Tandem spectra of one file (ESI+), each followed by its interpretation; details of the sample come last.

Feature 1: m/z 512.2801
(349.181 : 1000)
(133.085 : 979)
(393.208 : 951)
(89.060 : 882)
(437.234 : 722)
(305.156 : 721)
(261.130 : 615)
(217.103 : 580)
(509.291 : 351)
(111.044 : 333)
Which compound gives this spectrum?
Formula candidates: C24H43NNaO9+ 0.09. Fragments with one fitting formula: 89.060 C4H9O2+. Commonly read as 89.060 (polyethylene glycol unit), though other structures fit. RT = 217 s

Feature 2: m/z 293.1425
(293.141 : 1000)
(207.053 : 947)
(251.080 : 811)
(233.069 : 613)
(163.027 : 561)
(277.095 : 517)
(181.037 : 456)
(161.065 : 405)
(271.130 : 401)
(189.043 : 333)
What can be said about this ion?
Likely calcium adduct ion: CaC15H25O3+. (p = 0.55). RT = 199 s

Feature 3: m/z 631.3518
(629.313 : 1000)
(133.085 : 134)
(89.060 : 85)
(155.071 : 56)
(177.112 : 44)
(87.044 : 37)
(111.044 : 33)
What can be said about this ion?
Tentative composition C28H55O15+. A better scan would help confirm this. Much of the strong signal is not assigned to this ion. RT = 202 s

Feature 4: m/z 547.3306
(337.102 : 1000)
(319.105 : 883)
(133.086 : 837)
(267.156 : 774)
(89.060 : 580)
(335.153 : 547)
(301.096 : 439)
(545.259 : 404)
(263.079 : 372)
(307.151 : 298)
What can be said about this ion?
Ion formula C24H51O13+; adduct and structure open. RT = 200 s

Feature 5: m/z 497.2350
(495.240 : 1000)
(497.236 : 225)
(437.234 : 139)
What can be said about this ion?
Tentative composition C20H42KO11+. This ion alone may not settle the call. Much of the strong signal is not assigned to this ion. RT = 187 s

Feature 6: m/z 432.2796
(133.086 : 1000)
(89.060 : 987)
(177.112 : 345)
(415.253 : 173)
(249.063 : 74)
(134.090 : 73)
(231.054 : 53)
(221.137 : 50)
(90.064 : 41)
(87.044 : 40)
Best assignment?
Likely Nonaethylene glycol, OCCOCCOCCOCCOCCOCCOCCOCCOCCO (C18H38O10, [M+NH4]+). Likely class: Organooxygen compounds. (p = 0.87). RT = 178 s.
Chance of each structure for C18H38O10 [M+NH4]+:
Nonaethylene glycol, OCCOCCOCCOCCOCCOCCOCCOCCOCCO, p=0.87
other, p=0.13
Annotated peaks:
415.253 C18H39O10+ (NH3 lost)
221.137 C10H21O5+
177.112 C8H17O4+
133.086 C6H13O3+
89.060 C4H9O2+
87.044 C4H7O2+

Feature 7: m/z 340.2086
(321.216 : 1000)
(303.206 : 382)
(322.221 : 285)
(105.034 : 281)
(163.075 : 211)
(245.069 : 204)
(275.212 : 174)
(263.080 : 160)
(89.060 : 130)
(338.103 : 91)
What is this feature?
Fragments with one fitting formula: 89.060 C4H9O2+. RT = 213 s

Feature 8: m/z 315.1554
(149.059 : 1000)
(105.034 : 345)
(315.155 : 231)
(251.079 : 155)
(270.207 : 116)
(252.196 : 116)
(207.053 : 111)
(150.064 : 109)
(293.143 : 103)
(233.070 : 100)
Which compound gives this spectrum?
Tentative composition C17H24NaO4+. (p = 0.50). RT = 205 s.
Chance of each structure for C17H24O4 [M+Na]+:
2-octanoyloxyethyl benzoate, CCCCCCCC(=O)OCCOC(=O)c1ccccc1, p=0.19
2-(2-ethylhexanoyloxy)ethyl benzoate, CCCCC(CC)C(=O)OCCOC(=O)c1ccccc1, p=0.06
other, p=0.75
Annotated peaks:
315.155 C17H24NaO4+ (precursor)
149.059 C9H9O2+ (C8H15NaO2 lost)
105.034 C7H5O+

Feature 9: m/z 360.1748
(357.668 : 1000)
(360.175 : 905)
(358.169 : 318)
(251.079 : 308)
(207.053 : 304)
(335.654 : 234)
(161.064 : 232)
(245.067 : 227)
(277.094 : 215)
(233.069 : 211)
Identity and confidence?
Likely metal adduct ion. (p = 0.55). RT = 205 s

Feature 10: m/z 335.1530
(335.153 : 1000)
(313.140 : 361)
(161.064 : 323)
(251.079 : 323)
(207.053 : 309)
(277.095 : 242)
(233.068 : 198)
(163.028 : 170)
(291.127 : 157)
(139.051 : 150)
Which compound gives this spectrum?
Likely metal adduct ion. (p = 0.70). RT = 201 s

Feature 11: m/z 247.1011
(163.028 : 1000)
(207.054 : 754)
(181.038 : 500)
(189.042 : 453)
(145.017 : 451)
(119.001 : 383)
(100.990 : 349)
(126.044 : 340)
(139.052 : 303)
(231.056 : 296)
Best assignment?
No annotation. RT = 177 s

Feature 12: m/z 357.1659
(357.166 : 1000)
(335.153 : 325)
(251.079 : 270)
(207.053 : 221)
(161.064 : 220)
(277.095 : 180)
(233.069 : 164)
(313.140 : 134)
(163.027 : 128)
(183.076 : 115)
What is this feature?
Not annotated. RT = 206 s

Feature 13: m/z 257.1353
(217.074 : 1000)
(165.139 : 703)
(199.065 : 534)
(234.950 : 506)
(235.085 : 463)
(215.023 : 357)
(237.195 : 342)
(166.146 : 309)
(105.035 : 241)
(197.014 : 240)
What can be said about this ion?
Fragments with one fitting formula: 165.139 C10H17N2+. RT = 184 s

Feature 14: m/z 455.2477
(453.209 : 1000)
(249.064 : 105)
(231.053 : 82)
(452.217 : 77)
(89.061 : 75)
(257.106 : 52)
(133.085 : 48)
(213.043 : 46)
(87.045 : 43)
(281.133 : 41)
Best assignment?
Ion formula C20H39O11+; adduct and structure open. A better scan would help confirm this. Much of the strong signal is not assigned to this ion. RT = 177 s

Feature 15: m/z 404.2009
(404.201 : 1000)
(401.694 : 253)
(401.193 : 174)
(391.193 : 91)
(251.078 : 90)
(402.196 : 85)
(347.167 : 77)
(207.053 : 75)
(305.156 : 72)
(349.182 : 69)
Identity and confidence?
Not annotated. RT = 213 s

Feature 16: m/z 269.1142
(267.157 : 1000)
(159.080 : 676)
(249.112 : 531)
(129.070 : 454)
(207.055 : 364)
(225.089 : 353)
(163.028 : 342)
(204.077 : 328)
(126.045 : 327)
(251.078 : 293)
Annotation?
Likely calcium adduct ion: CaC11H21N2O3+. (p = 0.63). RT = 185 s

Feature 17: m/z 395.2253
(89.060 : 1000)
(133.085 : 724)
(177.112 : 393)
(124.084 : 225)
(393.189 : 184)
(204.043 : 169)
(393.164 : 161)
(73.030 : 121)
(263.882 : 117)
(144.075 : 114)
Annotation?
Fragments with one fitting formula: 89.060 C4H9O2+, 73.030 C3H5O2+. Commonly read as 89.060 (polyethylene glycol unit), though other structures fit. RT = 219 s

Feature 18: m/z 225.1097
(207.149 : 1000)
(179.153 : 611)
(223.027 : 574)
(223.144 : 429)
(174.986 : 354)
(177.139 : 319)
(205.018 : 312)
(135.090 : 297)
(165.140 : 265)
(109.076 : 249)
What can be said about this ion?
Tentative composition C10H18NaO4+. Much of the strong signal is not assigned to this ion. RT = 174 s

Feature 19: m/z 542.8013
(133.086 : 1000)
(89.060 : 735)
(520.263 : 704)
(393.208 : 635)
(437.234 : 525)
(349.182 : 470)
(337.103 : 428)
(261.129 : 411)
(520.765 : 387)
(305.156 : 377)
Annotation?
Fragments with one fitting formula: 89.060 C4H9O2+. Commonly read as 89.060 (polyethylene glycol unit), though other structures fit. RT = 220 s

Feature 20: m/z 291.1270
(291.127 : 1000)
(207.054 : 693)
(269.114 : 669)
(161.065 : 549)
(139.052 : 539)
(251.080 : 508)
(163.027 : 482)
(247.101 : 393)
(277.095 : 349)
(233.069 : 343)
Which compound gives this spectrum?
Tentative composition C13H20N2NaO4+. This ion alone may not settle the call. RT = 190 s

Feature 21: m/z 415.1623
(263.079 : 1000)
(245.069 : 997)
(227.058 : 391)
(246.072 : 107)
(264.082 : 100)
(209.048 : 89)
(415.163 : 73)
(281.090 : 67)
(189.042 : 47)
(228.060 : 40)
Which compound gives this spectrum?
Formula candidates: C17H27N4O6S+ 0.08. RT = 212 s

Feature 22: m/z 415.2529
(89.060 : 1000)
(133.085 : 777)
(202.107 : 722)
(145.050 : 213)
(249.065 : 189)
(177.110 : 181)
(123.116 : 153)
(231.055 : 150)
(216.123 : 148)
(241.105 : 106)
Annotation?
Likely Nonaethylene glycol, OCCOCCOCCOCCOCCOCCOCCOCCOCCO (C18H38O10, [M+H]+). (p = 0.77). RT = 179 s.
Chance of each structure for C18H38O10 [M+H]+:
Nonaethylene glycol, OCCOCCOCCOCCOCCOCCOCCOCCOCCO, p=0.77
other, p=0.23
Annotated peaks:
177.110 C8H17O4+
145.050 C6H9O4+
133.085 C6H13O3+
123.116 C9H15+
89.060 C4H9O2+

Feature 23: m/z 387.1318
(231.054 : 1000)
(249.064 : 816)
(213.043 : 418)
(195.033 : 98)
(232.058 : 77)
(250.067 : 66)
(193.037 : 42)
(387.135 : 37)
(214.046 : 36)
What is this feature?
Formula candidates: C20H20FN2O5+ 0.09. RT = 179 s

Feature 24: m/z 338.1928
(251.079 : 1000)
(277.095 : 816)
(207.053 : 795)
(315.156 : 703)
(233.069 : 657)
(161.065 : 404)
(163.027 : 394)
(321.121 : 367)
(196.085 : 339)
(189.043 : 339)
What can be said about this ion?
Tentative composition C16H29NNaO5+. This ion alone may not settle the call. Much of the strong signal is not assigned to this ion. RT = 206 s

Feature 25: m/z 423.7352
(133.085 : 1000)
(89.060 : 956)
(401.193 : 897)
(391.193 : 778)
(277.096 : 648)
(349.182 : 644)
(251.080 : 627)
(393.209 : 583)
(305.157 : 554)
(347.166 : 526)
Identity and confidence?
Fragments with one fitting formula: 89.060 C4H9O2+. Commonly read as 89.060 (polyethylene glycol unit), though other structures fit. RT = 217 s

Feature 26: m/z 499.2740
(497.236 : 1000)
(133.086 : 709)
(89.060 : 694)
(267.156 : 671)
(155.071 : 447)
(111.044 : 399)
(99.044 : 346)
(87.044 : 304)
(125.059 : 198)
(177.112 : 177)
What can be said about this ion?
Fragments with one fitting formula: 89.060 C4H9O2+, 87.044 C4H7O2+. Commonly read as 89.060 (polyethylene glycol unit), though other structures fit. RT = 184 s

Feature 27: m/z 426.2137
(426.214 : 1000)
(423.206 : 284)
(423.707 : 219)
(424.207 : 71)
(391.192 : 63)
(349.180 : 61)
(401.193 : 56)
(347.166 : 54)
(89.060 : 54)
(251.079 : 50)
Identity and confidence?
Fragments with one fitting formula: 89.060 C4H9O2+. Commonly read as 89.060 (polyethylene glycol unit), though other structures fit. RT = 217 s

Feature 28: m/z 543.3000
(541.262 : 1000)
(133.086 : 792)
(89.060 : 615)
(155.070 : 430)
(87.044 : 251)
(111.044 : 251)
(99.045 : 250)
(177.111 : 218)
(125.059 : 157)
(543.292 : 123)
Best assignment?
Tentative composition C24H47O13+. (p = 0.57). RT = 190 s.
Chance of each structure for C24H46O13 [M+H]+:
O=C(CCCCC(=O)OCCOCCOCCOCCOCCO)OCCOCCOCCOCCO (in silico), p=0.09
OCCOCCOCCOCCOCCOC=COC=COCCOCCOCCOCCOCCO (in silico), p=0.03
other, p=0.88
Annotated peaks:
177.111 C8H17O4+
155.070 C8H11O3+
133.086 C6H13O3+
125.059 C7H9O2+
111.044 C6H7O2+
99.045 C5H7O2+
89.060 C4H9O2+
87.044 C4H7O2+

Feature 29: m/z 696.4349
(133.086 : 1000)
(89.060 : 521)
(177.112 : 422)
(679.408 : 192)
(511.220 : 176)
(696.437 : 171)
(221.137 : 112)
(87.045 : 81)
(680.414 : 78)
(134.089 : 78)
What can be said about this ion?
Likely HO-PEG15-OH, OCCOCCOCCOCCOCCOCCOCCOCCOCCOCCOCCOCCOCCOCCOCCO (C30H62O16, [M+NH4]+). Likely class: Organooxygen compounds. (p = 0.74). RT = 213 s.
Chance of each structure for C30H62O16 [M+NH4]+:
HO-PEG15-OH, OCCOCCOCCOCCOCCOCCOCCOCCOCCOCCOCCOCCOCCOCCOCCO, p=0.74
other, p=0.26
Annotated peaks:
696.437 C30H66NO16+ (precursor)
679.408 C30H63O16+ (NH3 lost)
511.220 C18H39O16+ (C12H27N lost)
221.137 C10H21O5+
177.112 C8H17O4+
133.086 C6H13O3+
89.060 C4H9O2+
87.045 C4H7O2+

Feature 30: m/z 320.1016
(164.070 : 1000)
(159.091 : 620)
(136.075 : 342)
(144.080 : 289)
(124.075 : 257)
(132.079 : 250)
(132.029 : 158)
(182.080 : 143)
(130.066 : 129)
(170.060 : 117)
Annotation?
Formula candidates: C18H14N3O3+ 0.39. RT = 188 s

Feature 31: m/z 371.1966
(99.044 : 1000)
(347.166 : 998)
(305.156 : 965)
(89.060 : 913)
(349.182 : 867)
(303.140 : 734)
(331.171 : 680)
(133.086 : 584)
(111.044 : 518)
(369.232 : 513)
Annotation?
Fragments with one fitting formula: 89.060 C4H9O2+. Commonly read as 89.060 (polyethylene glycol unit), though other structures fit. RT = 209 s

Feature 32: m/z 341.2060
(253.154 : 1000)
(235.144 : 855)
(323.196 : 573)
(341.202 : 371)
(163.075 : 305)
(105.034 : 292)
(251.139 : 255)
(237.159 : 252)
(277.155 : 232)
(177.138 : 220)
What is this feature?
Tentative composition C17H29N2O5+. (p = 0.79). RT = 181 s.
Annotated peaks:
341.202 C17H29N2O5+ (precursor)
323.196 C17H27N2O4+ (H2O lost)
277.155 C15H21N2O3+ (C2H8O2 lost)
253.154 C13H21N2O3+ (C4H8O2 lost)
251.139 C13H19N2O3+ (C4H10O2 lost)
237.159 C13H21N2O2+ (C4H8O3 lost)
235.144 C13H19N2O2+ (C4H10O3 lost)
177.138 C11H17N2+ (C6H12O5 lost)
163.075 C10H11O2+ (C7H18N2O3 lost)
105.034 C7H5O+

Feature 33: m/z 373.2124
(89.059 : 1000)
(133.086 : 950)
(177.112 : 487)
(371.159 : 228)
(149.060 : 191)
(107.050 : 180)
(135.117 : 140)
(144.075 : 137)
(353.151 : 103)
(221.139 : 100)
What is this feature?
Likely magnesium adduct ion: MgC17H35NO4S+. (p = 0.54). RT = 215 s

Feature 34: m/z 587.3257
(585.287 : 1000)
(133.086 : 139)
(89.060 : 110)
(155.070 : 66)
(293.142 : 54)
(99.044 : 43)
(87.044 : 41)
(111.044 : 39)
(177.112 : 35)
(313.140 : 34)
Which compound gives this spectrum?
Tentative composition C26H51O14+. Much of the strong signal is not assigned to this ion. RT = 197 s

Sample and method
Organism: Homo sapiens
Mass spectrometer: impact
Run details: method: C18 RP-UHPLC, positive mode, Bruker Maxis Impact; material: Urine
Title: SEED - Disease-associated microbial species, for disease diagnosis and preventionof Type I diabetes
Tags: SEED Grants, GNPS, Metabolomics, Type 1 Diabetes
